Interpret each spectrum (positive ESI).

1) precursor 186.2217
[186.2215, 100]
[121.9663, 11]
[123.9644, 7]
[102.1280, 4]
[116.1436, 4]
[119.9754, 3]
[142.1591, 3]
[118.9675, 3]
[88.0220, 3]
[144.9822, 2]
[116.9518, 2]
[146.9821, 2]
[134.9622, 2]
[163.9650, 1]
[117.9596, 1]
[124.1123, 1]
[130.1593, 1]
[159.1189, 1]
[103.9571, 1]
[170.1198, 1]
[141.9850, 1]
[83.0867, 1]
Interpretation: Ion formula probably C12H28N+. It comes off at 420 s.

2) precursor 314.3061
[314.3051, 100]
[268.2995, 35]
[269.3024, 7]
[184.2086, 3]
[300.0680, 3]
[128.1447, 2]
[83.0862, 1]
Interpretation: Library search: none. Tentative formulas, best first: C19H40NO2+ 0.85. Top candidate: [M+H]+ of C19H39NO2. It comes off at 434 s.

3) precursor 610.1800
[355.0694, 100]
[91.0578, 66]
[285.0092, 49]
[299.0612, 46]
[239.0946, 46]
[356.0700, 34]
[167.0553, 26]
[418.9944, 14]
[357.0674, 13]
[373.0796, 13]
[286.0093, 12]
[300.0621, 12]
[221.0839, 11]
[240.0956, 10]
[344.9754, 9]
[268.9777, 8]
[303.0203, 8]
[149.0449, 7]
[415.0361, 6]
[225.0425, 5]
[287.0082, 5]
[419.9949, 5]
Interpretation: Likely siloxane background ion. It comes off at 430 s.

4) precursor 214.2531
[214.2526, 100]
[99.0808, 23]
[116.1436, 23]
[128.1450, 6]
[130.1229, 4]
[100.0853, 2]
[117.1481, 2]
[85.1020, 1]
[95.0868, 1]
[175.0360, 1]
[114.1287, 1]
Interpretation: Composition C14H32N+; not identified further. It comes off at 448 s.

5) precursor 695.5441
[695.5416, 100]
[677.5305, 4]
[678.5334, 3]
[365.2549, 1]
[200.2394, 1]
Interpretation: Likely inorganic or metal-containing ion. This scan alone may not settle the call. It comes off at 446 s.

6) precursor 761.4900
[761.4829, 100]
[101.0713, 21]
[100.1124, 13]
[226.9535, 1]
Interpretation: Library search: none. No formula scored well. By mass alone: 101.0713 C4H9N2O+, 100.1124 C6H14N+. It comes off at 459 s.

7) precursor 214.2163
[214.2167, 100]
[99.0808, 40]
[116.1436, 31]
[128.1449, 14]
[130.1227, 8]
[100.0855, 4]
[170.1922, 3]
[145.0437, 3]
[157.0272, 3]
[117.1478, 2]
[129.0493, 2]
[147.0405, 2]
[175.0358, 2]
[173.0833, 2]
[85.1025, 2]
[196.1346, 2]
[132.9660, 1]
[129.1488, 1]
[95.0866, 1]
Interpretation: Ion formula probably C13H28NO+. The call may need more than this one scan. It comes off at 419 s.

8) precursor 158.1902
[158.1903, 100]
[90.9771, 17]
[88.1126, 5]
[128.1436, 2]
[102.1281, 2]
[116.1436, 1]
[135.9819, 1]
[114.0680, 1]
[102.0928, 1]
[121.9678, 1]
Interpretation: Ion formula probably C10H24N+. The call may need more than this one scan. It comes off at 422 s.

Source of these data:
Source given for the study: Homo sapiens
Acquired on: Q Exactive
Preparation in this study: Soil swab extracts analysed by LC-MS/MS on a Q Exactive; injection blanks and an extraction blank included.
Time: 0 days since placement
Setting: pine forest
Health: pre rupture
Material: soil beneath corpse left hip
Treatment: corpse decomposition
Title: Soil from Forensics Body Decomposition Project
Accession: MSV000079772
